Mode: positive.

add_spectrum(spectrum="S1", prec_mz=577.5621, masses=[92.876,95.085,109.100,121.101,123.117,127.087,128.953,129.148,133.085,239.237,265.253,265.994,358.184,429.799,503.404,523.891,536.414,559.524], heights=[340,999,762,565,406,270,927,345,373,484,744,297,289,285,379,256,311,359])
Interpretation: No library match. No confident formula. By mass alone: 123.117 C9H15+, 121.101 C9H13+, 109.100 C8H13+, 95.085 C7H11+. Retention 1565 s.

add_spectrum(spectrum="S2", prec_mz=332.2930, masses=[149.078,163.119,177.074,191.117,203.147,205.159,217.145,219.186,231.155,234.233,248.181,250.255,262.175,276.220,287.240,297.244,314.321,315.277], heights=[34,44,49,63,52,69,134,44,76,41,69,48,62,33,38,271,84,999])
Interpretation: Composition C22H38NO+; not identified further. A better scan would help confirm this. Some main peaks are unassigned, so the spectrum may be mixed. Retention 1545 s.

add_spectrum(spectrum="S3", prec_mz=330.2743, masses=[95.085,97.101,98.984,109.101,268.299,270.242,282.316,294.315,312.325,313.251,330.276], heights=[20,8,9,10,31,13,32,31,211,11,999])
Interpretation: Composition C20H37NNaO+; not identified further. This ion alone may not settle the call. Retention 1553 s.

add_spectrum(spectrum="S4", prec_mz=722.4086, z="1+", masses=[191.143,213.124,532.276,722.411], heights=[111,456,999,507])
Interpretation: Tentatively Antioxidant TH-1790, Cc1cc(C(C)(C)C)c(O)c(C)c1Cn1c(=O)n(Cc2c(C)cc(C(C)(C)C)c(O)c2C)c(=O)n(Cc2c(C)cc(C(C)(C)C)c(O)c2C)c1=O (C42H57N3O6, [M+Na]+). Confidence 0.57. Retention 1832 s.
Possible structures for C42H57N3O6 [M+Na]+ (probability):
- Antioxidant TH-1790, Cc1cc(C(C)(C)C)c(O)c(C)c1Cn1c(=O)n(Cc2c(C)cc(C(C)(C)C)c(O)c2C)c(=O)n(Cc2c(C)cc(C(C)(C)C)c(O)c2C)c1=O (0.57)
- CCc1cc(Cn2c(=O)n(Cc3cc(CC)c(O)c(C(C)(C)C)c3)c(=O)n(Cc3cc(CC)c(O)c(C(C)(C)C)c3)c2=O)cc(C(C)(C)C)c1O (0.04)
- CC(C)c1cc(Cn2c(=O)n(Cc3cc(C(C)C)c(O)c(C(C)C)c3)c(=O)n(Cc3cc(C(C)C)c(O)c(C(C)C)c3)c2=O)cc(C(C)C)c1O (0.04)
- none of these (0.35)
Peak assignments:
- 191.143 C13H19O+
- 213.124 C13H18NaO+
- 532.276 C29H39N3NaO5+
- 722.411 C42H57N3NaO6+ precursor

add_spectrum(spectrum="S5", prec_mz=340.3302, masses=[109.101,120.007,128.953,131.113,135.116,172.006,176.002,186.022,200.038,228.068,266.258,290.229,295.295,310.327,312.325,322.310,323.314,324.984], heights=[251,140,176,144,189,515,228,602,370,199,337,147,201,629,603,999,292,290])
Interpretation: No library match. No confident formula. By mass alone: 135.116 C10H15+, 109.101 C8H13+. Retention 1538 s.

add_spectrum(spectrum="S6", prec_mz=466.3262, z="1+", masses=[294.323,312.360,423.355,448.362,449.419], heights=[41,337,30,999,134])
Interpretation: Composition C23H49NO6P+; not identified further. A better scan would help confirm this. Some main peaks are unassigned, so the spectrum may be mixed. Retention 1574 s.

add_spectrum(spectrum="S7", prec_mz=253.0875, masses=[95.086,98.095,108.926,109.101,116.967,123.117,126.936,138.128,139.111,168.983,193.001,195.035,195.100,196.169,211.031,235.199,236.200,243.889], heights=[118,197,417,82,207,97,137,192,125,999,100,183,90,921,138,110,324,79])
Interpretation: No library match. No confident formula. By mass alone: 139.111 C9H15O+, 109.101 C8H13+, 95.086 C7H11+. Retention 1663 s.

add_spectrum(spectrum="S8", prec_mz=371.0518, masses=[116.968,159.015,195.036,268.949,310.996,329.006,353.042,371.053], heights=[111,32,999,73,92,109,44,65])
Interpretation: Reads as metal adduct ion. Confidence 0.78. Retention 1605 s.

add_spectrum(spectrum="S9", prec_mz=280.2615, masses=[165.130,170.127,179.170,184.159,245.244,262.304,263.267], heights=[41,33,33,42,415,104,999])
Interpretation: Composition C18H34NO+; not identified further. A better scan would help confirm this. Some main peaks are unassigned, so the spectrum may be mixed. Retention 1694 s.

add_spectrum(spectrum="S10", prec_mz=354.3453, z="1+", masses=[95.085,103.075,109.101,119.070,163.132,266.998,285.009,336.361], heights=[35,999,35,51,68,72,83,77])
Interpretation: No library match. No confident formula. By mass alone: 119.070 C5H11O3+, 103.075 C5H11O2+. Retention 1645 s.

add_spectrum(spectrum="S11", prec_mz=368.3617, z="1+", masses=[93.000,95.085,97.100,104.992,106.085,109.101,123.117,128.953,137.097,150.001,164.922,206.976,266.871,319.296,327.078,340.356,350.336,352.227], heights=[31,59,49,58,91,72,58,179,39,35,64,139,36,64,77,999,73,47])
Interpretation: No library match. No confident formula. By mass alone: 123.117 C9H15+, 109.101 C8H13+. Retention 1814 s.

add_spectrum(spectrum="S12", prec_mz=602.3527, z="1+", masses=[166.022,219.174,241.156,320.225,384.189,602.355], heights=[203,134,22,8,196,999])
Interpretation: [M+Na]+ of C34H49N3O5, probably Cn1c(=O)n(Cc2cc(C(C)(C)C)c(O)c(C(C)(C)C)c2)c(=O)n(Cc2cc(C(C)(C)C)c(O)c(C(C)(C)C)c2)c1=O. Confidence 0.77. Retention 1548 s.
Possible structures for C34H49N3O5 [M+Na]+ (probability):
- Cn1c(=O)n(Cc2cc(C(C)(C)C)c(O)c(C(C)(C)C)c2)c(=O)n(Cc2cc(C(C)(C)C)c(O)c(C(C)(C)C)c2)c1=O (0.77)
- none of these (0.23)
Peak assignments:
- 166.022 C4H5N3NaO3+
- 219.174 C15H23O+
- 241.156 C15H22NaO+
- 384.189 C19H27N3NaO4+
- 602.355 C34H49N3NaO5+ precursor

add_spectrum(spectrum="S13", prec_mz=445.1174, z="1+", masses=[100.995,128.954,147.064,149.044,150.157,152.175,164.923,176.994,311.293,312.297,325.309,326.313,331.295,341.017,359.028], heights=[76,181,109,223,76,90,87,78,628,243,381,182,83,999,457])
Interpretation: Reads as siloxane background ion. Confidence 0.95. Retention 1657 s.

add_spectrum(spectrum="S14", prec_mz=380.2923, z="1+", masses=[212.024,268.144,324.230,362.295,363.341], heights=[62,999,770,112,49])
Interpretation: Composition C26H38NO+; not identified further. A better scan would help confirm this. Retention 1638 s.

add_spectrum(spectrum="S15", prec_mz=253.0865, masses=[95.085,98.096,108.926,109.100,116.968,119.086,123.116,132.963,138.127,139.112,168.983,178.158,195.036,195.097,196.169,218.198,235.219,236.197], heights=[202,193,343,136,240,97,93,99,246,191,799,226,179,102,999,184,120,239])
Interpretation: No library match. No confident formula. By mass alone: 98.096 C6H12N+, 95.085 C7H11+. Retention 1567 s.

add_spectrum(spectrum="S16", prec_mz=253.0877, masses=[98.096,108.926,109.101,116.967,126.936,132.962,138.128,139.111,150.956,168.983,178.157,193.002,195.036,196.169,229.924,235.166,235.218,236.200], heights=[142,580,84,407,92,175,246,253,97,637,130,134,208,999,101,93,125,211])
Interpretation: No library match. No confident formula. By mass alone: 139.111 C9H15O+, 109.101 C8H13+. Retention 1731 s.

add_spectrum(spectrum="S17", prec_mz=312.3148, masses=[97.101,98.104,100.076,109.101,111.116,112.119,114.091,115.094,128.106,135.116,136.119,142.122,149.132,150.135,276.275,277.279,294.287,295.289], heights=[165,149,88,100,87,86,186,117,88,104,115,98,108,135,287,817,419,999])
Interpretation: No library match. No confident formula. Precursor loses NH3 to 295.289, H2O + NH3 to 277.279. By mass alone: 111.116 C8H15+, 109.101 C8H13+, 100.076 C5H10NO+, 97.101 C7H13+. Retention 1821 s.

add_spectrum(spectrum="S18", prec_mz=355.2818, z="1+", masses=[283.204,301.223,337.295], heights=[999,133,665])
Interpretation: Composition C21H39O4+; not identified further. A better scan would help confirm this. Some main peaks are unassigned, so the spectrum may be mixed. Retention 1712 s.

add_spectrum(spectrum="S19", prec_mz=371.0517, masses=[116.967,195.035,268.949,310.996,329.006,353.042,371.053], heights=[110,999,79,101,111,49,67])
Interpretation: Reads as metal adduct ion. Confidence 0.78. Retention 1738 s.

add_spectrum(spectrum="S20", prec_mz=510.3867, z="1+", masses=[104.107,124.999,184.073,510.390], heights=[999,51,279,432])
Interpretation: Likely the lipid LPC O-18:0 (C26H56NO6P, [M+H]+). Confidence 0.75. Retention 1560 s.
Peak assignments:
- 104.107 C5H14NO+
- 124.999 C2H6O4P+
- 184.073 C5H15NO4P+
- 510.390 C26H57NO6P+ precursor

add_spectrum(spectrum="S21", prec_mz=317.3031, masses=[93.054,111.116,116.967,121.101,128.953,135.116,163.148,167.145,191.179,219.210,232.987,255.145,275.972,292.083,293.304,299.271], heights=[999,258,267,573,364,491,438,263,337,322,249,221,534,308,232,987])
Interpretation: Composition C19H41O3+; not identified further. Retention 1719 s.

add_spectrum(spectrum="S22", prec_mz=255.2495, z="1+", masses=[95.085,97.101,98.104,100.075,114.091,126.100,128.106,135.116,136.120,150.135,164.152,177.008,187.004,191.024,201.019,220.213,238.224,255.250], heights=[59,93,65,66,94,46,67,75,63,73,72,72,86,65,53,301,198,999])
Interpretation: Composition C16H32NO+; not identified further. What was isolated is the M+1 isotope of that ion. Retention 1606 s.

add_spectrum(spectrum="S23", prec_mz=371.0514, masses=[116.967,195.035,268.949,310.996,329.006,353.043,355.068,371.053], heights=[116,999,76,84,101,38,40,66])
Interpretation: Reads as metal adduct ion. A better scan would help confirm this. Confidence 0.76. Retention 1825 s.

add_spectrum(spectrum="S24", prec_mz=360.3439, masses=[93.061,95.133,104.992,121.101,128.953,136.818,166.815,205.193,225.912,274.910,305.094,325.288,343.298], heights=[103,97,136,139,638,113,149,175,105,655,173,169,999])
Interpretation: Ion formula probably C21H46NO3+. A better scan would help confirm this. Retention 1778 s.

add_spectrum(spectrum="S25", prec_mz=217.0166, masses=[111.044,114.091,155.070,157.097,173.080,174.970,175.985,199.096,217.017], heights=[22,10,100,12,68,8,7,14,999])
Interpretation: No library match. No confident formula. By mass alone: 111.044 C6H7O2+. Retention 1863 s.

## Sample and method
Species: Homo sapiens
Mass spectrometer: LTQ Orbitrap Velos
Method: lipidomics, positive mode
Material: Calu-3 2B4 cells
Treatment: MERS-CoV expressing RFP infection
Time: 3 hours
Data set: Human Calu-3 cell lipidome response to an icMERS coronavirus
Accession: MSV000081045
